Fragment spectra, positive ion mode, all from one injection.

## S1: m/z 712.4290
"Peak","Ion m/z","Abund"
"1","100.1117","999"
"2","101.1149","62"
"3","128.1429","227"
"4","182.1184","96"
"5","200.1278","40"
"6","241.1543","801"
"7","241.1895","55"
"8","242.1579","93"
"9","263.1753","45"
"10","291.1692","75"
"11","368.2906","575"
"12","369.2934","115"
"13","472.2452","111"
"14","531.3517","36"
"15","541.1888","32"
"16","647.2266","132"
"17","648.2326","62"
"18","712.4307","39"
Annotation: Fragments with one fitting formula: 128.1429 C8H18N+, 100.1117 C6H14N+. Elutes at 16.0 min.

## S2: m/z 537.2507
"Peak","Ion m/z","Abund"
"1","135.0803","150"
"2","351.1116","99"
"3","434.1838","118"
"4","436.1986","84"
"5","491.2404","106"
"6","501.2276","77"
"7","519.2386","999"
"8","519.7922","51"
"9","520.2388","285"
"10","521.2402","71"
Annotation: Losses from the precursor: H2O to 519.2386. Ranked ion formulas (unconfirmed): C23H41N2O10S+, score 0.37. Elutes at 13.8 min.

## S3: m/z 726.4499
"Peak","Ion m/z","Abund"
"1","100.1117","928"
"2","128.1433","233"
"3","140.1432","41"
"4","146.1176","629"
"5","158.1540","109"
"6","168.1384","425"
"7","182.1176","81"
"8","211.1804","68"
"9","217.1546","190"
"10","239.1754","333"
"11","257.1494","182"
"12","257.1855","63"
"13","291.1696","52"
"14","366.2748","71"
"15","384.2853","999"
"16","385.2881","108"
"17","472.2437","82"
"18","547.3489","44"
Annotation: Fragments with one fitting formula: 168.1384 C10H18NO+, 128.1433 C8H18N+, 100.1117 C6H14N+. Elutes at 15.8 min.

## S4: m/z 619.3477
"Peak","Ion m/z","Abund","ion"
"1","140.1073","50","C8H14NO+"
"2","325.1865","203",""
"3","342.2116","63","C14H32NO8+"
"4","619.3447","999","precursor"
Annotation: Likely formula C30H46N6O8 ([M+H]+, ion C30H47N6O8+). Elutes at 10.6 min.
Ranked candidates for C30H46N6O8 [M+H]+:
CC(C)CC(NC(=O)C(O)Cc1ccc(O)cc1)C(=O)N1C(C(=O)NC(CCCN=C(N)N)C(=O)O)CC2CCC(O)CC21 (47%)
other (53%)

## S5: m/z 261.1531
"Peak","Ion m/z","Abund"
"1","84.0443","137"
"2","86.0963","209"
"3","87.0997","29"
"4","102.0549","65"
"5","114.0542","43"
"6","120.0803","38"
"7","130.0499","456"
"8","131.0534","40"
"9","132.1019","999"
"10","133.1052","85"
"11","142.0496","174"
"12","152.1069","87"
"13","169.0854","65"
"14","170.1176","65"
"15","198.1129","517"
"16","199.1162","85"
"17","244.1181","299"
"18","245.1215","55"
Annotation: No confident match or formula. Elutes at 7.0 min.

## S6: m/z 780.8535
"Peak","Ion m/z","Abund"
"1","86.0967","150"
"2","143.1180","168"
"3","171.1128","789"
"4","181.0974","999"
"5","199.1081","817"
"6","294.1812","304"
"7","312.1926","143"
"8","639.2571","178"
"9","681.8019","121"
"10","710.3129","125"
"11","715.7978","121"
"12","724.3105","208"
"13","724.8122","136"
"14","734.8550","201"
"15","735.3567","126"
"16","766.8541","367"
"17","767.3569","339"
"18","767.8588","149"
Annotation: Fragments with one fitting formula: 143.1180 C7H15N2O+, 86.0967 C5H12N+. Elutes at 13.1 min.

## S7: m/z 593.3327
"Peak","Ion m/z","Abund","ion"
"1","140.1066","99","C8H14NO+"
"2","142.0977","20",""
"3","221.1644","25",""
"4","266.1859","177","C14H24N3O2+"
"5","267.1877","29",""
"6","291.1814","58",""
"7","309.1921","51",""
"8","501.2713","195","C26H37N4O6+ loss of C2H8N2O2"
"9","502.2749","47",""
"10","543.2933","480","C27H39N6O6+ loss of CH6O2"
"11","544.2966","121",""
"12","561.3036","999","C27H41N6O7+ loss of CH4O"
"13","562.3065","281",""
"14","563.3095","40",""
"15","593.3311","190","precursor"
Annotation: Best ion formula, uncertain: C28H45N6O8+. Class: Carboxylic acids and derivatives. Elutes at 6.5 min.

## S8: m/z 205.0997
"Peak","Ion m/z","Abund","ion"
"1","115.0544","24",""
"2","117.0574","21",""
"3","117.0690","23",""
"4","118.0650","332","C8H8N+ loss of C3H5NO2"
"5","119.0683","27",""
"6","130.0649","38",""
"7","132.0809","102","C9H10N+ loss of C2H3NO2"
"8","142.0652","45","C10H8N+ loss of CH5NO2"
"9","143.0730","66",""
"10","144.0807","270","C10H10N+ loss of CH3NO2"
"11","145.0838","30",""
"12","146.0603","999","C9H8NO+ loss of C2H5NO"
"13","147.0638","110",""
"14","159.0921","100","C10H11N2+ tryptophan immonium"
"15","170.0603","93","C11H8NO+ loss of H2O + NH3"
"16","188.0708","266","C11H10NO2+ loss of NH3"
"17","189.0744","45",""
Annotation: Likely Tryptophan, NC(Cc1c[nH]c2ccccc12)C(=O)O (C11H12N2O2, [M+H]+). Class: Indoles and derivatives. Elutes at 5.4 min.
Ranked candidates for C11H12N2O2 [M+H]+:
Tryptophan, NC(Cc1c[nH]c2ccccc12)C(=O)O (82%)
other (18%)

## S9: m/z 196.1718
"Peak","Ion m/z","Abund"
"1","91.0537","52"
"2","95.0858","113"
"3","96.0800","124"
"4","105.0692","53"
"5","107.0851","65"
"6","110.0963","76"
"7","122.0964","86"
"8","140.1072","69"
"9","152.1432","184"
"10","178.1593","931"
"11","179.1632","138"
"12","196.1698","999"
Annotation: Losses from the precursor: H2O to 178.1593. Fragments with one fitting formula: 140.1072 C8H14NO+, 95.0858 C7H11+. Elutes at 7.1 min.

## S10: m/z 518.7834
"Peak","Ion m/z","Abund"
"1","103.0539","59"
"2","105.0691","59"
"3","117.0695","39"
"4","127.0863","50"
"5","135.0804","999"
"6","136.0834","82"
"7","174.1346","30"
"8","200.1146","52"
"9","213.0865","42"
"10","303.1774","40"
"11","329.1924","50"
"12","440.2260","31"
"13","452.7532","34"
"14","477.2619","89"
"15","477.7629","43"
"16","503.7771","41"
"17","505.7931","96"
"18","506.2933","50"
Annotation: Fragments with one fitting formula: 105.0691 C8H9+, 103.0539 C8H7+. Elutes at 14.0 min.

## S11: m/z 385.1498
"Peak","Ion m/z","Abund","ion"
"1","113.0706","35",""
"2","195.0620","369","C8H12NaO4+"
"3","196.0668","43",""
"4","213.0733","504","C8H14NaO5+"
"5","214.0758","47",""
"6","281.0990","492","C12H18NaO6+"
"7","282.1031","73",""
"8","299.1096","477","C12H20NaO7+ loss of C4H6O2"
"9","300.1129","77",""
"10","334.2369","174",""
"11","335.2423","83",""
"12","351.2627","173",""
"13","352.2659","93",""
"14","385.1465","999","precursor"
Annotation: Likely CC(O)CC(=O)OC(C)CC(=O)OC(C)CC(=O)OC(C)CC(=O)O (C16H26O9, [M+Na]+). Class: Carboxylic acids and derivatives. Elutes at 14.8 min.
Ranked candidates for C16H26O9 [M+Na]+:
CC(O)CC(=O)OC(C)CC(=O)OC(C)CC(=O)OC(C)CC(=O)O (76%)
other (24%)

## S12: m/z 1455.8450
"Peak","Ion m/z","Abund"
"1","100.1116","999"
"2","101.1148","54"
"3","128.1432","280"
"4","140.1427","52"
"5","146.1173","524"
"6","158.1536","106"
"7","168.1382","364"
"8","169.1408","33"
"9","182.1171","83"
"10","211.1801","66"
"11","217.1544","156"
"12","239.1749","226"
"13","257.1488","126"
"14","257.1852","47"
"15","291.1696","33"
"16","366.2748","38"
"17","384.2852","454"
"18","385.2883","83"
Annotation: Fragments with one fitting formula: 140.1427 C9H18N+, 128.1432 C8H18N+, 100.1116 C6H14N+. Elutes at 15.8 min.

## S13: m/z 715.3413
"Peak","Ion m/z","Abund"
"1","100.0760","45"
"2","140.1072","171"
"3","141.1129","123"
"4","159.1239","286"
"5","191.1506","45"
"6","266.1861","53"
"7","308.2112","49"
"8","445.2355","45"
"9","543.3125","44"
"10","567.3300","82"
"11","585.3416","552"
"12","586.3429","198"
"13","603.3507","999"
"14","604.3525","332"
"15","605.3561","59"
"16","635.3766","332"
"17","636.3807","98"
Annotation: Fragments with one fitting formula: 159.1239 C6H15N4O+, 141.1129 C6H13N4+, 140.1072 C8H14NO+. Ranked ion formulas (unconfirmed): C40H51N4O4S2+, score 0.10. Elutes at 9.7 min.

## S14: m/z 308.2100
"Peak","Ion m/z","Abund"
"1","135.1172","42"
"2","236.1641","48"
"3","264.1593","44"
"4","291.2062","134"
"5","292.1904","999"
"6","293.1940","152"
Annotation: No annotation. Elutes at 9.8 min.

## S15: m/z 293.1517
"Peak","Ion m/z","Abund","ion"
"1","105.0695","802","C8H9+"
"2","106.0727","67",""
"3","122.0962","660","C8H12N+"
"4","123.0996","74",""
"5","126.0540","84","C6H8NO2+"
"6","130.0494","824","C5H8NO3+"
"7","131.0529","55",""
"8","137.0458","46",""
"9","172.0612","54","C7H10NO4+"
"10","187.1233","128","C12H15N2+"
"11","188.1070","999","C12H14NO+"
"12","189.1108","147",""
"13","205.1346","414","C12H17N2O+ loss of C3H4O3"
"14","206.1352","52",""
"15","233.1290","212","C13H17N2O2+ loss of C2H4O2"
"16","234.1115","263","C13H16NO3+ loss of C2H5NO"
"17","247.1449","61","C14H19N2O2+ loss of CH2O2"
"18","251.1396","117","C13H19N2O3+ loss of C2H2O"
Annotation: Tentatively 2-acetamido-5-oxo-5-(2-phenylethylamino)pentanoic acid, CC(=O)NC(CCC(=O)NCCc1ccccc1)C(=O)O (C15H20N2O4, [M+H]+). Class: Carboxylic acids and derivatives. Elutes at 12.8 min.
Ranked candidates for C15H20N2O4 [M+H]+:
2-acetamido-5-oxo-5-(2-phenylethylamino)pentanoic acid, CC(=O)NC(CCC(=O)NCCc1ccccc1)C(=O)O (70%)
other (30%)

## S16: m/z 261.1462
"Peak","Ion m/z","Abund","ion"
"1","84.0445","122","C4H6NO+"
"2","86.0961","352","C5H12N+"
"3","102.0554","67","C4H8NO2+"
"4","120.0808","52","C8H10N+"
"5","130.0499","610","C5H8NO3+"
"6","132.1022","999","C6H14NO2+"
"7","133.1034","77",""
"8","170.1182","209","C9H16NO2+ loss of C2H5NO3"
"9","198.1131","658","C10H16NO3+ loss of CH5NO2"
"10","199.1168","88",""
"11","244.1182","281","C11H18NO5+ loss of NH3"
"12","245.1217","67",""
Annotation: Tentatively gamma-Glutamylleucine, CC(C)CC(NC(=O)CCC(N)C(=O)O)C(=O)O or a related isomer (C11H20N2O5, [M+H]+). Class: Carboxylic acids and derivatives. Elutes at 6.0 min.
Ranked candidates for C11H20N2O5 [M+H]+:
gamma-Glutamylleucine, CC(C)CC(NC(=O)CCC(N)C(=O)O)C(=O)O (55%)
gamma-Glu-Ile, CCC(C)C(NC(=O)CCC(N)C(=O)O)C(=O)O (15%)
2-[[(4S)-4-amino-4-carboxybutanoyl]amino]hexanoic acid, CCCCC(NC(=O)CCC(N)C(=O)O)C(=O)O (8%)
other (22%)

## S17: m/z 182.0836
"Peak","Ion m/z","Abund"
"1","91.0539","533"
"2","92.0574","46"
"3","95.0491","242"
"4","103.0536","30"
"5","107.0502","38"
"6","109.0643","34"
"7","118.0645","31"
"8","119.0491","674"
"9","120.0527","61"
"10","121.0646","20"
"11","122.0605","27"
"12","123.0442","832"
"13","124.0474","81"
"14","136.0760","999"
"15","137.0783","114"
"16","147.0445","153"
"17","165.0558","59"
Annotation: Losses from the precursor: H2O + NH3 to 147.0445. Elutes at 2.8 min.

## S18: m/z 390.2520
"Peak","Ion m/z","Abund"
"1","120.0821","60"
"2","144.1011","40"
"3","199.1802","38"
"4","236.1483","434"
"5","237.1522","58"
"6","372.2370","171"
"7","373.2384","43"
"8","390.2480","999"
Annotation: Ranked ion formulas (unconfirmed): C19H36NO7+, score 0.08. Elutes at 12.2 min.

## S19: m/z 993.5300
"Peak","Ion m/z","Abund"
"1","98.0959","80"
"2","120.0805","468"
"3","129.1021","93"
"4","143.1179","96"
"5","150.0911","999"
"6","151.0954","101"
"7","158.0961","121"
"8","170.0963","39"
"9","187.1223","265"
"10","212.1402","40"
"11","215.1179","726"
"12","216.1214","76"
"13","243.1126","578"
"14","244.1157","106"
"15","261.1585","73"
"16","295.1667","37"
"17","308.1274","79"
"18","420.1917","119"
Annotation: Fragments with one fitting formula: 158.0961 C11H12N+, 120.0805 C8H10N+, 98.0959 C6H12N+. Elutes at 15.3 min.

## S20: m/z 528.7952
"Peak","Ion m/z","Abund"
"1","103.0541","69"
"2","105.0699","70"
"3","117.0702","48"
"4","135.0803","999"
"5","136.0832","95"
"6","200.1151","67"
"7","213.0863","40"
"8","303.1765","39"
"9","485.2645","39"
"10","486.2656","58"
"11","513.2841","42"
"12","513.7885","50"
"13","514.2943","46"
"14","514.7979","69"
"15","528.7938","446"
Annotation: Fragments with one fitting formula: 105.0699 C8H9+, 103.0541 C8H7+. Elutes at 13.7 min.

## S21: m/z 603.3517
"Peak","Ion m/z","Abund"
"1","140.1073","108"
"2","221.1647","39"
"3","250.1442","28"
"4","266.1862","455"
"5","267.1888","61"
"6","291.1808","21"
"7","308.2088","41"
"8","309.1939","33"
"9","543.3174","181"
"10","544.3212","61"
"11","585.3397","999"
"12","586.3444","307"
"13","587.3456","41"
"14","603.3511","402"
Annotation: Losses from the precursor: H2O to 585.3397. Fragments with one fitting formula: 140.1073 C8H14NO+. Elutes at 10.2 min.

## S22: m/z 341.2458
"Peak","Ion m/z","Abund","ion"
"1","236.1652","52","C14H22NO2+"
"2","254.1742","22",""
"3","292.1899","999","C17H26NO3+ loss of CH7NO"
"4","293.1935","177",""
"5","309.2164","211","C17H29N2O3+ loss of CH4O"
"6","310.2186","47",""
"7","324.2158","30",""
Annotation: Best ion formula, uncertain: C18H33N2O4+. Elutes at 12.0 min.

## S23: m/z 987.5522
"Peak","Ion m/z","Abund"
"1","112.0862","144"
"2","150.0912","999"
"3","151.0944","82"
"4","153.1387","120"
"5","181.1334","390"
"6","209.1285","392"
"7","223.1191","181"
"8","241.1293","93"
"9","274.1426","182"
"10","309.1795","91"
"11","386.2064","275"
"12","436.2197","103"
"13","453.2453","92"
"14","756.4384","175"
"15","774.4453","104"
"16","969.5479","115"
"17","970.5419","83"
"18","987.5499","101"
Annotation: Fragments with one fitting formula: 153.1387 C9H17N2+, 112.0862 C5H10N3+. Elutes at 15.9 min.

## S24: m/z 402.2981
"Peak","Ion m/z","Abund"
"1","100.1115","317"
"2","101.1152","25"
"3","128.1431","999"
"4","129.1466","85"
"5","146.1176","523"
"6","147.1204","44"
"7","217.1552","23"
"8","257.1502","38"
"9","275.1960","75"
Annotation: Fragments with one fitting formula: 128.1431 C8H18N+, 100.1115 C6H14N+. Ranked ion formulas (unconfirmed): C20H40N3O5+, score 0.34. Elutes at 15.0 min.

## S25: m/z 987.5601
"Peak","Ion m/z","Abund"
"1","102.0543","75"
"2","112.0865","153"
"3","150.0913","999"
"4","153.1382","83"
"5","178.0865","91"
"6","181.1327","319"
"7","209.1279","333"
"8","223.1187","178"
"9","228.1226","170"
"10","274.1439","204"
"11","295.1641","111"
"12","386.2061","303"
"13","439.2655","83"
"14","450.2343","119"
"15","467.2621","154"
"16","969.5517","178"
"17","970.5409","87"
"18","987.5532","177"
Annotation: Fragments with one fitting formula: 153.1382 C9H17N2+, 112.0865 C5H10N3+, 102.0543 C4H8NO2+. Elutes at 15.2 min.

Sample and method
Source given for the study: freshwater phytoplankton environmental sample
Acquired on: impact
Preparation in this study: Freeze-dried plankton biomass (~20 mg) ground and extracted 3x with 75% MeOH, evaporated, dissolved in DMSO (4 mg/mL). UHPLC C18 Kinetex column, water/acetonitrile with 0.1% formic acid, Bruker Impact HD ESI-QTOF MS/MS.
Run details: material: plankton net biomass from pond surface water; extract: 75% methanol in water; method: C18 reversed-phase, ESI positive, Bruker Impact HD QTOF; setting: eutrophic fishpond
Dataset: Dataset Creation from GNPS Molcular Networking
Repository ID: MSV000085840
